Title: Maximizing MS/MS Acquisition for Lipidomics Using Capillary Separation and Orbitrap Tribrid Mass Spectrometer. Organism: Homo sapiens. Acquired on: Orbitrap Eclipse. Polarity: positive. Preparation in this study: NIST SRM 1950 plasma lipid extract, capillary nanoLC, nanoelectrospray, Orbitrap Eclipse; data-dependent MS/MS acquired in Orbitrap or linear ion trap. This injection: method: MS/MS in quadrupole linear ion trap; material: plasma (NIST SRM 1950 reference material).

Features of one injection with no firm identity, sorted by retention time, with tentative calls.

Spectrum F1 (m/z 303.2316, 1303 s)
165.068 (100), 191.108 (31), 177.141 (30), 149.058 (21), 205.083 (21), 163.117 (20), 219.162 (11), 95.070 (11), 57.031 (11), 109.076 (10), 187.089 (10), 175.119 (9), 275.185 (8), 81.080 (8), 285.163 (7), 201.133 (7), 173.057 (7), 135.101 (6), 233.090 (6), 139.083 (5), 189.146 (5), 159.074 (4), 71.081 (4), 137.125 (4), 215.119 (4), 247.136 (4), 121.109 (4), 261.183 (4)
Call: Ion formula probably C20H31O2+. A better scan would help confirm this. Some main peaks are unassigned, so the spectrum may be mixed.

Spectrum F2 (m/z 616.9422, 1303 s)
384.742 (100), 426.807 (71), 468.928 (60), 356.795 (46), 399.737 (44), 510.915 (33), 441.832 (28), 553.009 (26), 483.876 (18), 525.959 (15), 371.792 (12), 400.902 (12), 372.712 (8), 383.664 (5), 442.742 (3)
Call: Likely inorganic or metal-containing ion. (p = 0.65)

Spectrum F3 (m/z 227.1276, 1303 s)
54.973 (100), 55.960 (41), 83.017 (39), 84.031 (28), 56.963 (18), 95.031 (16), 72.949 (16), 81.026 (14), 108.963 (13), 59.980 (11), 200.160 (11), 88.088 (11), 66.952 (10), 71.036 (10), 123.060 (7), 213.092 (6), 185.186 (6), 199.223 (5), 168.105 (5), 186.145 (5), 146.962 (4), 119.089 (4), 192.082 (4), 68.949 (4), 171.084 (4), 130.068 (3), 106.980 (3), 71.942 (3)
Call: Composition C12H19O4+; not identified further. A better scan would help confirm this. Some main peaks are unassigned, so the spectrum may be mixed.

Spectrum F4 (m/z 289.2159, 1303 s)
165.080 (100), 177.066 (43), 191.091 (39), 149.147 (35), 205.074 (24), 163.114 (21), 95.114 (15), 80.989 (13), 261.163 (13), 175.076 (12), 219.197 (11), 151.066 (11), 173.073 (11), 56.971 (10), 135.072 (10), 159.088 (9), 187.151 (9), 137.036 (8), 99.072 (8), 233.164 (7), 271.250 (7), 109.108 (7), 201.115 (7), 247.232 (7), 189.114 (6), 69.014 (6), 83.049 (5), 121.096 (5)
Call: Ion formula probably C19H29O2+. A better scan would help confirm this. Some main peaks are unassigned, so the spectrum may be mixed.

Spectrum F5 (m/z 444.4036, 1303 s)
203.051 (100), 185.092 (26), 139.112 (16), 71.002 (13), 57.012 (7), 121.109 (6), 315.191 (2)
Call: Ion formula probably C26H54NO4+. A better scan would help confirm this.

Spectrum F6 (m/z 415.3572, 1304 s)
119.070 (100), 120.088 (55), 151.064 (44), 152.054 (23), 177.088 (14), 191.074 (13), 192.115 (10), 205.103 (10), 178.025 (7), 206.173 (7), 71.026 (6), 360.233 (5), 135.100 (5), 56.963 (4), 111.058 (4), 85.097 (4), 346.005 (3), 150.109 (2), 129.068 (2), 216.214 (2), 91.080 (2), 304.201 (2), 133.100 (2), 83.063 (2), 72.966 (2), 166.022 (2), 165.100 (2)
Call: Composition C28H47O2+; not identified further. A better scan would help confirm this. Some main peaks are unassigned, so the spectrum may be mixed.

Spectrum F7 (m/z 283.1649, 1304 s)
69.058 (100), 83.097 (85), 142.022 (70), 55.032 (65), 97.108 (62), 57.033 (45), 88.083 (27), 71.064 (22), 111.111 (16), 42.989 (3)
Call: Ion formula probably C14H23N2O4+. A better scan would help confirm this. Some main peaks are unassigned, so the spectrum may be mixed.

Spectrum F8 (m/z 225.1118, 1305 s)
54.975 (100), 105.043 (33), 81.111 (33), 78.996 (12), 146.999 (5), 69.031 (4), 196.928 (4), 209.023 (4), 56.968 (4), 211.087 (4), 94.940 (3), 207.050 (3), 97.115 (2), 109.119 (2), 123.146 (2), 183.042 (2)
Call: Composition C12H17O4+; not identified further. A better scan would help confirm this.

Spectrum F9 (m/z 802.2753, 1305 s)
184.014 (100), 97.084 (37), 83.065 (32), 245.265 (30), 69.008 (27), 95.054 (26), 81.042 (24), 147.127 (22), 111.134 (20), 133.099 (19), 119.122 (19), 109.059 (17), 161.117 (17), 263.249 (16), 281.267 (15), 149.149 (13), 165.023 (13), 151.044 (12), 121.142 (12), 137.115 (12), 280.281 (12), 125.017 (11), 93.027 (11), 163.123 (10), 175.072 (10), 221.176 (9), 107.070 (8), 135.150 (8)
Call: Unknown.

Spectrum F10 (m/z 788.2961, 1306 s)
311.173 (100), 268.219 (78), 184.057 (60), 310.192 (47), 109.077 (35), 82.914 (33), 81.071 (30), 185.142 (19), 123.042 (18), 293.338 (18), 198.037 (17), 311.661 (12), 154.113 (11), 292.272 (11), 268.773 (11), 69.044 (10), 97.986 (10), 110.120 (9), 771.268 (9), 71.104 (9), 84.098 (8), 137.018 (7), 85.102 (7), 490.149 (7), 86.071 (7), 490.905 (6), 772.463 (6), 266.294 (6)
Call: No annotation.

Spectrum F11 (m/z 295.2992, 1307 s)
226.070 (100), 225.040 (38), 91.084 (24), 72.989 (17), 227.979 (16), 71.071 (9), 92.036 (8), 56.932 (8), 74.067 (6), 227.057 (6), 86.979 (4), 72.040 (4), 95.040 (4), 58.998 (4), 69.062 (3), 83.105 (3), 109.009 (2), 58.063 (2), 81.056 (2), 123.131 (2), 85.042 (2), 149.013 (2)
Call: Ion formula probably C20H39O+. A better scan would help confirm this. Some main peaks are unassigned, so the spectrum may be mixed.

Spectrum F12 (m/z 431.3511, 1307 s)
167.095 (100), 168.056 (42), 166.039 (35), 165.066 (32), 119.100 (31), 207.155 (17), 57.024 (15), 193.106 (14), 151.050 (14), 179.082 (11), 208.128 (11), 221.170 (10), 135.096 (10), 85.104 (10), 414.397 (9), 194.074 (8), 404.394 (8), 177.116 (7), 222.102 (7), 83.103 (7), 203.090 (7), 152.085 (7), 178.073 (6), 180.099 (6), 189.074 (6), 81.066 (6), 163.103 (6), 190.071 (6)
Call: Ion formula probably C28H47O3+. A better scan would help confirm this. Some main peaks are unassigned, so the spectrum may be mixed.

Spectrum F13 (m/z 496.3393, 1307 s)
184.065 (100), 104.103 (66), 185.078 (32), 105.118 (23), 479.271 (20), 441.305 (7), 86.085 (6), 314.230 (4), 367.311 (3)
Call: Ion formula probably C24H51NO7P+.

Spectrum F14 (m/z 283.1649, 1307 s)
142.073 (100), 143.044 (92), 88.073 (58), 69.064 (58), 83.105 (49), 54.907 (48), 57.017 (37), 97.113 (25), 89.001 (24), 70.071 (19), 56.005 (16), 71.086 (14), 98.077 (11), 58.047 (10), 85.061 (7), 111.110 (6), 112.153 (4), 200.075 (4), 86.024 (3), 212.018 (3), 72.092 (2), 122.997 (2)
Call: Ion formula probably C14H23N2O4+. A better scan would help confirm this.

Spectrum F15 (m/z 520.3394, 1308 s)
184.073 (100, C5H15NO4P+), 429.374 (45), 74.024 (32, C2H4NO2+), 502.357 (14), 165.104 (13), 86.116 (6), 102.133 (5), 383.300 (5), 159.013 (3), 163.095 (3), 205.174 (3), 337.200 (3), 219.143 (2)
Call: A weak lead: LPC 18:2, C26H50NO7P, [M+H]+. (p = 0.57)

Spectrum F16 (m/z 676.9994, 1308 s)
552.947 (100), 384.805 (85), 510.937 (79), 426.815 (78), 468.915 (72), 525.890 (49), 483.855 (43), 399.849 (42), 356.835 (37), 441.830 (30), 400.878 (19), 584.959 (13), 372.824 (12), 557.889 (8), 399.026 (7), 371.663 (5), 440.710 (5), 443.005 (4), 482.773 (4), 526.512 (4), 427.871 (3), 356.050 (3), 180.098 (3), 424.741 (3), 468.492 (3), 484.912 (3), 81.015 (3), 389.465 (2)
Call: Likely inorganic or metal-containing ion. (p = 0.65)

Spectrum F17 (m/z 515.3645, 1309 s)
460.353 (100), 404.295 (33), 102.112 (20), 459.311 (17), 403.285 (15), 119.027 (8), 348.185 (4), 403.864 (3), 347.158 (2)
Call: Composition C32H52O3P+; not identified further. A better scan would help confirm this. Some main peaks are unassigned, so the spectrum may be mixed.

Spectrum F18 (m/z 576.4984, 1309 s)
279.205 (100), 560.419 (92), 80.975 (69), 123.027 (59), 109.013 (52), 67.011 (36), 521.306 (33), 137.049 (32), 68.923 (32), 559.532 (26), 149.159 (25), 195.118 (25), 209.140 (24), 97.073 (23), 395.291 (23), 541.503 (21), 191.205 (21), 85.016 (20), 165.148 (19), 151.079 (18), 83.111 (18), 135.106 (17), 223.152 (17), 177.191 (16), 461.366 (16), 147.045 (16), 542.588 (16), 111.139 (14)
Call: Composition C36H66NO4+; not identified further. A better scan would help confirm this. Some main peaks are unassigned, so the spectrum may be mixed.

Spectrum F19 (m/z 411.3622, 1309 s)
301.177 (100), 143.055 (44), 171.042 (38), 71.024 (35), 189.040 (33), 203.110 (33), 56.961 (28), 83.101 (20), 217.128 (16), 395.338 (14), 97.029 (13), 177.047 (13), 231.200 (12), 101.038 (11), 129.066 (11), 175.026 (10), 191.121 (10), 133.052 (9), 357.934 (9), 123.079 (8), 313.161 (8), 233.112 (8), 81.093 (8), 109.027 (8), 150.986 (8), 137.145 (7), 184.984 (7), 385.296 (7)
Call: Ion formula probably C29H47O+. A better scan would help confirm this. Some main peaks are unassigned, so the spectrum may be mixed.
